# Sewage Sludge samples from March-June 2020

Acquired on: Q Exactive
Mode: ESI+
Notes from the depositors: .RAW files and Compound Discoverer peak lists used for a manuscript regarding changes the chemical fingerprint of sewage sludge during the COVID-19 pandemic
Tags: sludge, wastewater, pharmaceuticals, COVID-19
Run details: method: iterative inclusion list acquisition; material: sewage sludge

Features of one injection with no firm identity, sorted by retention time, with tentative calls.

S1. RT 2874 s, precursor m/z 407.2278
    57.0708|16 = C4H9+
    64.9232|3
    71.0862|14 = C5H11+
    78.9677|16 = CH3S2+
    92.0096|3
    92.0145|3
    106.9622|6 = C2H3OS2+
    108.9777|16 = C2H5OS2+
    136.9725|100 = C3H5O2S2+
    182.9780|72 = C4H7O4S2+
    378.9815|3
Which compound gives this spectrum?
C20H39O4S2+; most likely C20H38O4S2 as [M+H]+. No structure assigned.
Chance of each structure for C20H38O4S2 [M+H]+: CCCCC(CC)COC(=O)CSSCC(=O)OCC(CC)CCCC 0.40; CC(C)CCCCCOC(=O)CSSCC(=O)OCCCCCC(C)C 0.06; octyl 2-[(2-octoxy-2-oxoethyl)disulfanyl]acetate, CCCCCCCCOC(=O)CSSCC(=O)OCCCCCCCC 0.04; none of these 0.50

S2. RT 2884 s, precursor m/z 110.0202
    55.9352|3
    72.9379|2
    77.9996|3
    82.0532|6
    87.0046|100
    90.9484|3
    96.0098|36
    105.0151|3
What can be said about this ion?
Probably not a sample metabolite as such: magnesium adduct ion, MgC2H4N3O+.

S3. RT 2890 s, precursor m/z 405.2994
    55.9919|6
    57.0708|85 = C4H9+
    63.9613|6
    71.0864|33 = C5H11+
    85.1017|29 = C6H13+
    149.0232|100 = C8H5O3+
    212.9382|7
    217.8598|8
    258.1432|8
    265.1440|7 = C15H21O4+
    339.3131|8
Best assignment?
C25H41O4+; most likely C25H40O4 as [M+H]+. No structure assigned.
Chance of each structure for C25H40O4 [M+H]+: 1-O-heptyl 2-O-(8-methylnonyl) benzene-1,2-dicarboxylate, CCCCCCCOC(=O)c1ccccc1C(=O)OCCCCCCCC(C)C 0.20; CC(C)CCCCCCCOC(=O)c1ccccc1C(=O)OCCCCC(C)C (in silico) 0.10; CC(C)CCCCCCOC(=O)c1ccccc1C(=O)OCCCCCC(C)C 0.05; CCCCCCCCCCOC(=O)c1ccccc1C(=O)OC(C(C)C)C(C)C 0.04; none of these 0.61

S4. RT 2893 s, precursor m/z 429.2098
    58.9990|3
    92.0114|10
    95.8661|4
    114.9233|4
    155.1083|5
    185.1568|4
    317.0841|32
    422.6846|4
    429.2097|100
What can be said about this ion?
Ion formula probably C20H38NaO4S2+. Another ion of the same compound would help confirm this.

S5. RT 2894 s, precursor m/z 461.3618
    53.0032|2
    57.0708|75 = C4H9+
    71.0863|89 = C5H11+
    73.0427|2
    83.0861|3
    85.1018|83 = C6H13+
    92.0106|2
    99.1171|10 = C7H15+
    141.1635|6 = C10H21+
    149.0232|100 = C8H5O3+
    155.1436|2
    155.1795|2
    167.0335|6 = C8H7O4+
    225.0917|3
    236.9321|9
    259.0794|3
    289.2659|3
    349.0578|26
    351.9995|2
Identity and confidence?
Tentatively CC(C)CCCCCCCCOC(=O)c1ccccc1C(=O)OCCCCCCCC(C)C or a related isomer (C29H48O4, [M+H]+).
Chance of each structure for C29H48O4 [M+H]+: CC(C)CCCCCCCCOC(=O)c1ccccc1C(=O)OCCCCCCCC(C)C 0.16; 1-O-decyl 2-O-undecyl benzene-1,2-dicarboxylate, CCCCCCCCCCCOC(=O)c1ccccc1C(=O)OCCCCCCCCCC 0.08; CC(C)CCCCCCCCCCOC(=O)c1ccccc1C(=O)OCCCCCC(C)C 0.05; 1-O-decyl 2-O-(9-methyldecyl) benzene-1,2-dicarboxylate, CCCCCCCCCCOC(=O)c1ccccc1C(=O)OCCCCCCCCC(C)C 0.04; 2-O-(8-methylnonyl) 1-O-undecyl benzene-1,2-dicarboxylate, CCCCCCCCCCCOC(=O)c1ccccc1C(=O)OCCCCCCCC(C)C 0.03; none of these 0.64

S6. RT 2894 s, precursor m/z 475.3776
    57.0708|100 = C4H9+
    71.0863|69 = C5H11+
    85.1017|65 = C6H13+
    92.0123|9
    98.9498|6
    109.0689|6
    149.0233|66 = C8H5O3+
    297.2113|5
    314.2408|6
Annotation?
C30H51O4+; most likely C30H50O4 as [M+H]+. No structure assigned. Class: Benzene and substituted derivatives.
Chance of each structure for C30H50O4 [M+H]+: bis(9-methyldecyl) benzene-1,2-dicarboxylate, CC(C)CCCCCCCCOC(=O)c1ccccc1C(=O)OCCCCCCCCC(C)C 0.15; Diundecyl phthalate, CCCCCCCCCCCOC(=O)c1ccccc1C(=O)OCCCCCCCCCCC 0.07; bis(3,7,7-trimethyloctyl) benzene-1,2-dicarboxylate, CC(CCCC(C)(C)C)CCOC(=O)c1ccccc1C(=O)OCCC(C)CCCC(C)(C)C 0.05; none of these 0.73

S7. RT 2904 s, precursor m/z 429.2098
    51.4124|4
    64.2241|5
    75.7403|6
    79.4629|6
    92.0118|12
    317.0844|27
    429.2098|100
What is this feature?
Ion formula probably C20H38NaO4S2+. Another ion of the same compound would help confirm this.

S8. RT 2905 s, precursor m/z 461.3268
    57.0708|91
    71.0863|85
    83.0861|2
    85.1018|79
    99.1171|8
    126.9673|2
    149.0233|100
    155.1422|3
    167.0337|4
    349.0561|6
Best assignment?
Fragments with one fitting formula: 99.1171 C7H15+, 85.1018 C6H13+.
